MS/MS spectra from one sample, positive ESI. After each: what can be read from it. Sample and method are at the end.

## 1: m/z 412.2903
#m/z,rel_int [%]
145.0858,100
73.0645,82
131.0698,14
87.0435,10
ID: Tentative composition C19H42NO8+. RT = 12.5 min.
Peaks: 73.0645 C4H9O+; 87.0435 C4H7O2+; 131.0698 C6H11O3+; 145.0858 C7H13O3+

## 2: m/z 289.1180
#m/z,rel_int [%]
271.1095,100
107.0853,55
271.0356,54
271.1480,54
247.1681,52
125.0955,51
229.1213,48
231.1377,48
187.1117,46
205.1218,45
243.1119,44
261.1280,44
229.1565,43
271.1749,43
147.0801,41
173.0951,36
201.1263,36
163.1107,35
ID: Tentative composition C15H17N2O4+. RT = 12.0 min

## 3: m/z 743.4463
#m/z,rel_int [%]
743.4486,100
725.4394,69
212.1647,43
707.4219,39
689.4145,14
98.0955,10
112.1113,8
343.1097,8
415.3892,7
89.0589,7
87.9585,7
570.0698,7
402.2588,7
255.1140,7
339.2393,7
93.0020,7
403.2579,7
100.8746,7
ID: Tentative composition C41H63N2O10+. RT = 12.4 min

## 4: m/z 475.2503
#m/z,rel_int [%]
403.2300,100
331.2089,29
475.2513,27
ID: Tentative composition C21H40NaO10+. RT = 12.4 min.
Candidates for C21H40O10 [M+Na]+, with the chance of each: CCCCCC(=O)OCCOCCOCCOCCOCCOCCOCCC(=O)O: 0.10; C=CC(=O)OCCOCCOCCOCCOCCOCCOCCOCCOCC: 0.04; none of these: 0.86
Peaks: 331.2089 C15H32NaO6+; 403.2300 C18H36NaO8+ loss of C3H4O2; 475.2513 precursor

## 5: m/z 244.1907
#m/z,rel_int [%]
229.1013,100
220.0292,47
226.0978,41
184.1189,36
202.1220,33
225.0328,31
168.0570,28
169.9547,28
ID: Tentative composition C13H26NO3+. RT = 11.9 min

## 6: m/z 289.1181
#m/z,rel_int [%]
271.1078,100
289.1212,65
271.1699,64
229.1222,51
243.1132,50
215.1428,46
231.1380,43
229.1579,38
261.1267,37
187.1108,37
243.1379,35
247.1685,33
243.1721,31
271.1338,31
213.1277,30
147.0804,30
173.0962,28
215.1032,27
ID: C15H17N2O4+; most likely C15H16N2O4 as [M+H]+. No structure assigned. RT = 12.1 min.
Candidates for C15H16N2O4 [M+H]+, with the chance of each: Apaziquone, Cn1c(C=CCO)c(CO)c2c1C(=O)C=C(N1CC1)C2=O: 0.34; CN1C(=O)C2(O)C(O)CCN2C(=O)C1=Cc1ccccc1: 0.08; none of these: 0.58
Peaks: 147.0804 C10H11O+; 173.0962 C12H13O+; 187.1108 C13H15O+; 243.1132 C14H15N2O2+ loss of CH2O2; 271.1078 C15H15N2O3+ loss of H2O

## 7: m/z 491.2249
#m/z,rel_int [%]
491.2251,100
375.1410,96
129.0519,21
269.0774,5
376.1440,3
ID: Tentative composition C24H36NaO9+. RT = 12.9 min.
Peaks: 129.0519 C4H10NaO3+; 269.0774 C14H14NaO4+; 375.1410 C18H24NaO7+; 491.2251 precursor

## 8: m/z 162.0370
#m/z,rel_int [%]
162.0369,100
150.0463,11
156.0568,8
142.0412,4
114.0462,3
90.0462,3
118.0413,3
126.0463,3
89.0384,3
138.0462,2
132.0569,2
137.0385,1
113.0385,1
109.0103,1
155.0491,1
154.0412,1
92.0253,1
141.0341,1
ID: The ion is C9H8NS+. May be an in-source fragment. RT = 12.2 min

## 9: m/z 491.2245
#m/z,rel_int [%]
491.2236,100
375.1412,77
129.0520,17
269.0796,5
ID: Tentative composition C24H36NaO9+. RT = 12.8 min.
Peaks: 129.0520 C4H10NaO3+; 269.0796 C16H13O4+; 375.1412 C18H24NaO7+; 491.2236 precursor

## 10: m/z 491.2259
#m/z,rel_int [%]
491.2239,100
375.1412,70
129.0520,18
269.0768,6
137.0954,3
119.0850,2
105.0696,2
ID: Tentative composition C24H36NaO9+. RT = 12.7 min.
Peaks: 129.0520 C4H10NaO3+; 375.1412 C18H24NaO7+; 491.2239 precursor

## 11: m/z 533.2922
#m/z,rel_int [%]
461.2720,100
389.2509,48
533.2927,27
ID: Tentative composition C24H46NaO11+. A better scan would help confirm this. RT = 13.0 min.
Peaks: 389.2509 C18H38NaO7+; 461.2720 C21H42NaO9+ loss of C3H4O2; 533.2927 precursor

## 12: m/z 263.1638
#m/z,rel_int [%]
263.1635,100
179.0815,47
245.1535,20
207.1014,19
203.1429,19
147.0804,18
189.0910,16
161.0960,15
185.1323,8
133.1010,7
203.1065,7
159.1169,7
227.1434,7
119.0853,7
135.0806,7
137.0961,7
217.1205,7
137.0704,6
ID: The ion is C16H23O3+. RT = 11.8 min.
Peaks: 119.0853 C9H11+; 133.1010 C10H13+; 135.0806 C9H11O+; 137.0961 C9H13O+; 147.0804 C10H11O+; 159.1169 C12H15+; 161.0960 C11H13O+; 185.1323 C14H17+ loss of C2H6O3; 189.0910 C12H13O2+ loss of C4H10O; 203.1065 C13H15O2+ loss of C3H8O; 203.1429 C14H19O+ loss of C2H4O2; 207.1014 C12H15O3+ loss of C4H8; 227.1434 C16H19O+ loss of 2 H2O; 245.1535 C16H21O2+ loss of H2O; 263.1635 precursor

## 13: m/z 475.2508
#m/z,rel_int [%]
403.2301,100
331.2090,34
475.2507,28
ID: C21H40NaO10+; most likely C21H40O10 as [M+Na]+. No structure assigned. Likely class: Carboxylic acids and derivatives. RT = 12.6 min.
Peaks: 331.2090 C15H32NaO6+; 403.2301 C18H36NaO8+ loss of C3H4O2; 475.2507 precursor

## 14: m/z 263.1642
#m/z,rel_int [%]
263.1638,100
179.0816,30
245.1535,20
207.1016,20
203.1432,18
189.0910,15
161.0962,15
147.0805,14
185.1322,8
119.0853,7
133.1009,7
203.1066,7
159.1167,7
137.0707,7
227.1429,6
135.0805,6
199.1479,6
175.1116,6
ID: The ion is C16H23O3+. RT = 11.8 min.
Peaks: 119.0853 C9H11+; 133.1009 C10H13+; 135.0805 C9H11O+; 147.0805 C10H11O+; 159.1167 C12H15+; 161.0962 C11H13O+; 175.1116 C12H15O+ loss of C4H8O2; 185.1322 C14H17+ loss of C2H6O3; 189.0910 C12H13O2+ loss of C4H10O; 199.1479 C15H19+ loss of CH2O2 + H2O; 203.1066 C13H15O2+ loss of C3H8O; 203.1432 C14H19O+ loss of C2H4O2; 207.1016 C12H15O3+ loss of C4H8; 227.1429 C16H19O+ loss of 2 H2O; 245.1535 C16H21O2+ loss of H2O; 263.1638 precursor

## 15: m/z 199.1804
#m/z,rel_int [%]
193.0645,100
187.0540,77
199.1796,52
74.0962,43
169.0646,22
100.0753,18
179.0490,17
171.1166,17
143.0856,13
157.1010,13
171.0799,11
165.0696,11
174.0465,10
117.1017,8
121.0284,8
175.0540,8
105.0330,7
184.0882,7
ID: The ion is C11H23N2O+. A better scan would help confirm this. RT = 11.7 min

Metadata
Source given for the study: environmental samples
MS platform: Q Exactive
Preparation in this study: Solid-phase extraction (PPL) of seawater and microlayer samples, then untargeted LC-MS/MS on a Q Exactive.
Extract: solid-phase extraction (PPL)
Material: dissolved organic matter
Setting: seaspray mesocosm
Data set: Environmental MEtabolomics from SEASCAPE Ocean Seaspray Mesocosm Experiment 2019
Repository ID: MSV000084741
